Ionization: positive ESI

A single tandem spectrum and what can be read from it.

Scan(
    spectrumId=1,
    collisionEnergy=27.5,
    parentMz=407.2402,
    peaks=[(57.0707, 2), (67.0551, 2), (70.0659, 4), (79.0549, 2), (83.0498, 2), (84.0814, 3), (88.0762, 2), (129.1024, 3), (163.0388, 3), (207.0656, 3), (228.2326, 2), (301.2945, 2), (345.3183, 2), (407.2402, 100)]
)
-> Small ions: 129.1024 C6H13N2O+, 88.0762 C4H10NO+, 84.0814 C5H10N+, 83.0498 C5H7O+. Possible markers: 84.0814 (lysine or pipecolate immonium).
